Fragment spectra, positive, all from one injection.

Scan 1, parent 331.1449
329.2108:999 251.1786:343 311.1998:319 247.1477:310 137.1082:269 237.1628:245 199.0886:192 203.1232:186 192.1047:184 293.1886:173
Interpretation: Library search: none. Formula: undetermined. Neutral losses: HPO3 to 251.1786. By mass alone: 137.1082 C8H13N2+. tR 3.9 min.

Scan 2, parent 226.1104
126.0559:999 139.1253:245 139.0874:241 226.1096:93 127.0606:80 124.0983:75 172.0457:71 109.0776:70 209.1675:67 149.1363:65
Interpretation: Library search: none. Formula: undetermined. tR 3.9 min.

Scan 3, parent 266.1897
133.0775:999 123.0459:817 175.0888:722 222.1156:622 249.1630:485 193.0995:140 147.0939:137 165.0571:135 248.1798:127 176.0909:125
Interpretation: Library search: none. Formula: undetermined. Neutral losses: NH3 to 249.1630, H2O to 248.1798. tR 3.9 min.

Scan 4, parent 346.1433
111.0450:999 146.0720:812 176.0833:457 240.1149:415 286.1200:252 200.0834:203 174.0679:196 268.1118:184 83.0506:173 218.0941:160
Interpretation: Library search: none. Tentative formulas, best first: C14H24N3O5S+, score 0.20. By mass alone: 111.0450 C6H7O2+. tR 3.8 min.

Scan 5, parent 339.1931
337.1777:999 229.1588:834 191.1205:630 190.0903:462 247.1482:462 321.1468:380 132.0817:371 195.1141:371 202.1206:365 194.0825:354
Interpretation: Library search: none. Formula: undetermined. By mass alone: 132.0817 C9H10N+. tR 3.8 min.

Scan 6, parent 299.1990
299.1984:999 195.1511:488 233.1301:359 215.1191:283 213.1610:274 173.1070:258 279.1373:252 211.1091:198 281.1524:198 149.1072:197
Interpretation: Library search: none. Formula: undetermined. tR 3.7 min.

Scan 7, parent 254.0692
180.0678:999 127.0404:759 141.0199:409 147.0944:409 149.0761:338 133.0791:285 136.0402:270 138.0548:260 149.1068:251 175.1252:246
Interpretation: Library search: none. Tentative formulas, best first: C10H13N3O3P+, score 0.09. Neutral losses: C2H2O3 to 180.0678. By mass alone: 149.1068 C9H13N2+. tR 3.9 min.

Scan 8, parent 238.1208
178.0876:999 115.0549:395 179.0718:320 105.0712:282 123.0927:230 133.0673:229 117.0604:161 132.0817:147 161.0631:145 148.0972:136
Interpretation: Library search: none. Formula: undetermined. By mass alone: 148.0972 C6H14NO3+, 132.0817 C9H10N+, 123.0927 C7H11N2+, 115.0549 C9H7+. tR 3.8 min.

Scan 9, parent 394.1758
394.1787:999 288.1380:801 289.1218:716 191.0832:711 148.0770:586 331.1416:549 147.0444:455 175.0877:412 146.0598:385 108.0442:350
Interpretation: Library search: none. Formula: undetermined. tR 3.8 min.

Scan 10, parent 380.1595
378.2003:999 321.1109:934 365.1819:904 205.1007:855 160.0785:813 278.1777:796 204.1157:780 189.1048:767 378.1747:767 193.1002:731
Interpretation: Ion formula probably C16H22N5O6+. This scan alone may not settle the call. tR 3.8 min.

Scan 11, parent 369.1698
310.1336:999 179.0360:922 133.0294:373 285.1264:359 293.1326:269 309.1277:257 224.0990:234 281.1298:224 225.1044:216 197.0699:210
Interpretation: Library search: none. Tentative formulas, best first: C14H29N2O7S+, score 0.27. tR 3.9 min.

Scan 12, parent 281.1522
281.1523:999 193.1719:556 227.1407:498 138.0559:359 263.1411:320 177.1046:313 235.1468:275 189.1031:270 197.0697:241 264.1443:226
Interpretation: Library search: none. Formula: undetermined. Neutral losses: H2O to 263.1411, CH2O2 to 235.1468. By mass alone: 138.0559 C7H8NO2+. tR 3.8 min.

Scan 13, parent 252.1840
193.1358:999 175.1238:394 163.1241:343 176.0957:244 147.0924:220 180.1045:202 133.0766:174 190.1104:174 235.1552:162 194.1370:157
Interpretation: Ion formula probably C12H22N5O+. This scan alone may not settle the call. tR 3.8 min.

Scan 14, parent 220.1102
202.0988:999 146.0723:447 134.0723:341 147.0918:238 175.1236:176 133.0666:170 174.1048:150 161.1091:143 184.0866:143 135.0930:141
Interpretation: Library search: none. Formula: undetermined. Neutral losses: H2O to 202.0988, CH2O2 to 174.1048. tR 3.8 min.

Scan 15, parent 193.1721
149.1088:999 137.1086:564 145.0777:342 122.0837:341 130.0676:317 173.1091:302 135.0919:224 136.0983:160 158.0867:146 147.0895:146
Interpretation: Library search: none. Formula: undetermined. Neutral losses: C4H8 to 137.1086. tR 3.8 min.

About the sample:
Source: Solanum tuberosum
Acquired on: maXis Impact
Study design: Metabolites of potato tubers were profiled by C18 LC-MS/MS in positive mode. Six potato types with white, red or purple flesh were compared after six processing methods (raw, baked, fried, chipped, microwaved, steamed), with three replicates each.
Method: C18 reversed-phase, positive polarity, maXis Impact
Strain: All Red
Treatment: Chips
Flesh color: Red
Material: potato tuber
Data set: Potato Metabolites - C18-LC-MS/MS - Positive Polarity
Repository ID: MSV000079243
